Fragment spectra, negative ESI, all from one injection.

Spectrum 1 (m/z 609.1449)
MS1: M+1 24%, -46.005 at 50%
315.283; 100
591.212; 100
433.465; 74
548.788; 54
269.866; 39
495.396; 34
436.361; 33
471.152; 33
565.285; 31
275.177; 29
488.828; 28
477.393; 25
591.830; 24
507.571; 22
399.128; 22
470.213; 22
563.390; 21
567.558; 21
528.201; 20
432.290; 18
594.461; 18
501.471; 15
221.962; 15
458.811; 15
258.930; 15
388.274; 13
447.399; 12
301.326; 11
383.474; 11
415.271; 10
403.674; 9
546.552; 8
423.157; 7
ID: Best ion formula, uncertain: C27H29O16-. Much of the strong signal is not assigned to this ion. It comes off at 46.1 min. Energy setting: 35.

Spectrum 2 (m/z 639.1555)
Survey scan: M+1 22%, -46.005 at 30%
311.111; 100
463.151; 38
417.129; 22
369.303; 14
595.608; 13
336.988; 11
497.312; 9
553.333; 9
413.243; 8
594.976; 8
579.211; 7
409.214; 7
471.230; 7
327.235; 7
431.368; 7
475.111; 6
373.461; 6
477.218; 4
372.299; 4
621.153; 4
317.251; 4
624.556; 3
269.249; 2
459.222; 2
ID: Best ion formula, uncertain: C28H31O17-. A better scan would help confirm this. It comes off at 46.1 min. Energy setting: 35.

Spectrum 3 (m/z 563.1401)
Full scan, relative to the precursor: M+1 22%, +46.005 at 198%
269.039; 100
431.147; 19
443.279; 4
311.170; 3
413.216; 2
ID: Best ion formula, uncertain: C26H27O14-. A better scan would help confirm this. It comes off at 46.1 min. Energy setting: 35.
Chance of each structure for C25H26O12 [M+HCOO]-: 6'-Malonyl-3-Glu Medicarpin (NMR), COc1ccc2c(c1)OC1c3ccc(OC4OC(COC(=O)CC(=O)O)C(O)C(O)C4O)cc3OCC21 32%; none of these 68%

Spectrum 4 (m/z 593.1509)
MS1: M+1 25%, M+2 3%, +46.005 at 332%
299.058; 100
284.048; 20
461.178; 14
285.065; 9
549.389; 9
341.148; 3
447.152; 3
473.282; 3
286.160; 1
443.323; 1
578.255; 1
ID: Best ion formula, uncertain: C27H29O15-. This ion alone may not settle the call. It comes off at 46.1 min. Energy setting: 35.

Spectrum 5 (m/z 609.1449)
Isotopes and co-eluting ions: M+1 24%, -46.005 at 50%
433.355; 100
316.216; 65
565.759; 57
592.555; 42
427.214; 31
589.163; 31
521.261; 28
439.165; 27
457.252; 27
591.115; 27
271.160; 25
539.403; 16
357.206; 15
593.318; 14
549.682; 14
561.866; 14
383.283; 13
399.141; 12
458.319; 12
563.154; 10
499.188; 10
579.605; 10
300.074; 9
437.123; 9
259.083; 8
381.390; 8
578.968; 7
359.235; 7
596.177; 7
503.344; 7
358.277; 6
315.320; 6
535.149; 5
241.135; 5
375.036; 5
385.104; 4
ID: Best ion formula, uncertain: C27H29O16-. A better scan would help confirm this. Much of the strong signal is not assigned to this ion. It comes off at 46.1 min. Energy setting: 35.

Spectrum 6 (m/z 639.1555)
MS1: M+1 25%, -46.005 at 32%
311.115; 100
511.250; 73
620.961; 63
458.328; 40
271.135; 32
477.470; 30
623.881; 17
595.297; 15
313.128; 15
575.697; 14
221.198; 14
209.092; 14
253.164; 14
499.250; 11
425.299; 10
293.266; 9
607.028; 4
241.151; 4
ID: Best ion formula, uncertain: C28H31O17-. Much of the strong signal is not assigned to this ion. It comes off at 46.1 min. Energy setting: 35.

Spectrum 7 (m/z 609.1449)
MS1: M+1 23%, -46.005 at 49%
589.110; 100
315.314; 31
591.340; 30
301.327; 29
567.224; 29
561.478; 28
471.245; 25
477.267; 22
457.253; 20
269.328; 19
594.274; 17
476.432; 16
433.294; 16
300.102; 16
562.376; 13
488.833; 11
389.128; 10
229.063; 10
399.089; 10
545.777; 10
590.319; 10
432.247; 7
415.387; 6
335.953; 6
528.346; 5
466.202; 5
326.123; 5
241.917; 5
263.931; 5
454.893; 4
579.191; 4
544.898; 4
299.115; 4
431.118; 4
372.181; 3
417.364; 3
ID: Best ion formula, uncertain: C27H29O16-. Much of the strong signal is not assigned to this ion. It comes off at 46.1 min. Energy setting: 35.

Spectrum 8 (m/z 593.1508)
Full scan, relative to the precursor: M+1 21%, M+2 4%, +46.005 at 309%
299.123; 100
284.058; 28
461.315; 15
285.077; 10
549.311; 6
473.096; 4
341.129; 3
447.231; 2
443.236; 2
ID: Best ion formula, uncertain: C27H29O15-. This ion alone may not settle the call. Much of the strong signal is not assigned to this ion. It comes off at 46.1 min. Energy setting: 35.

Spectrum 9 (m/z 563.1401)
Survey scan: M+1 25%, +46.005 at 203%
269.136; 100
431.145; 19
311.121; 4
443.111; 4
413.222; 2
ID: Best ion formula, uncertain: C26H27O14-. A better scan would help confirm this. Much of the strong signal is not assigned to this ion. It comes off at 46.1 min. Energy setting: 35.

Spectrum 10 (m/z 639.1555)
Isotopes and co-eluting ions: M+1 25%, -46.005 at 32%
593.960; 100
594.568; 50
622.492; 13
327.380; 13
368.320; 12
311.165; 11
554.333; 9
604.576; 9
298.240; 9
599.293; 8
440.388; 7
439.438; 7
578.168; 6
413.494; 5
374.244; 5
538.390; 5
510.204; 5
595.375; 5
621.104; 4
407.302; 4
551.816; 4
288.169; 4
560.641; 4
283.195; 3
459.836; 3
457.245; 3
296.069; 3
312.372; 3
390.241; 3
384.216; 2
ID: Best ion formula, uncertain: C28H31O17-. Much of the strong signal is not assigned to this ion. It comes off at 46.1 min. Energy setting: 35.

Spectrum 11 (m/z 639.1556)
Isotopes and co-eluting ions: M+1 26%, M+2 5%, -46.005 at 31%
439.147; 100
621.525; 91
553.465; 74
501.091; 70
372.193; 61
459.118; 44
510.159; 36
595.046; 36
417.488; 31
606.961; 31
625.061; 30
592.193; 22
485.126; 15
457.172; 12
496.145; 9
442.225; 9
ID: Composition C28H31O17-; not identified further. Much of the strong signal is not assigned to this ion. It comes off at 46.1 min. Energy setting: 35.

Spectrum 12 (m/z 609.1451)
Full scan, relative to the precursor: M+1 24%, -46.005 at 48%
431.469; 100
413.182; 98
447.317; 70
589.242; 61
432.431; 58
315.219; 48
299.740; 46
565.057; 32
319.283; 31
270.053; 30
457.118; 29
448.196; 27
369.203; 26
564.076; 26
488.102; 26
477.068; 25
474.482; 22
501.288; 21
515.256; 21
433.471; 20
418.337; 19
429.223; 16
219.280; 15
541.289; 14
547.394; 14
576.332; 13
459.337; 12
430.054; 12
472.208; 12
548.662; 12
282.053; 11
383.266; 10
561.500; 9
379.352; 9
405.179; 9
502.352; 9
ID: Composition C27H29O16-; not identified further. Much of the strong signal is not assigned to this ion. It comes off at 46.1 min. Energy setting: 35.

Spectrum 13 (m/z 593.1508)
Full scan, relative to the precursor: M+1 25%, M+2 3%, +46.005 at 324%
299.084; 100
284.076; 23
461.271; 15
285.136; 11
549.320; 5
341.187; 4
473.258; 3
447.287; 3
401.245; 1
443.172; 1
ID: Composition C27H29O15-; not identified further. A better scan would help confirm this. Much of the strong signal is not assigned to this ion. It comes off at 46.1 min. Energy setting: 35.

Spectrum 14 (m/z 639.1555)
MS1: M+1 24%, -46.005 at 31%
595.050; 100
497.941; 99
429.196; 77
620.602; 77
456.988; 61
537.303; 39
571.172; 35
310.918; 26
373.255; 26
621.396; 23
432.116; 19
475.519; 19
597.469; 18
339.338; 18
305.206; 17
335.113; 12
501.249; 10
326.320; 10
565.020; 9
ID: Best ion formula, uncertain: C28H31O17-. A better scan would help confirm this. Much of the strong signal is not assigned to this ion. It comes off at 46.2 min. Energy setting: 35.

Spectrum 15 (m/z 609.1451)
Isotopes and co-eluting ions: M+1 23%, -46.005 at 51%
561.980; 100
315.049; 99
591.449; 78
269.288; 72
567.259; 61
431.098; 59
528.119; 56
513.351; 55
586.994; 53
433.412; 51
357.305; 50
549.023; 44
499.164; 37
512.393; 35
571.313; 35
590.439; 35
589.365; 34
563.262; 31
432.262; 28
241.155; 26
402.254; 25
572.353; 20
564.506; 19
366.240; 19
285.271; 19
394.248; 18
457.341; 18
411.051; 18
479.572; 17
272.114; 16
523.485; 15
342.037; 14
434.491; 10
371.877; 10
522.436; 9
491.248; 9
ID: Composition C27H29O16-; not identified further. Much of the strong signal is not assigned to this ion. It comes off at 46.2 min. Energy setting: 35.

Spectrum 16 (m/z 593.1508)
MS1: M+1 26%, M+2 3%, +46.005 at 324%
299.144; 100 C22H19O-
284.080; 23
461.178; 14
285.138; 12
341.173; 6
549.381; 5
473.273; 4
447.220; 2
443.283; 2
ID: Best ion formula, uncertain: C27H29O15-. This ion alone may not settle the call. It comes off at 46.2 min. Energy setting: 35.

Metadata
Listed for the study as a whole: Petroselinum crispum, blank sample
MS platform: LTQ-FT (Thermo Fisher Scientific)
Sample metadata: cultivar: Paramount; treatment: cultivation shelf grown; tissue: root; organism: Petroselinum crispum
Data set: LC-MS analysis of parsley
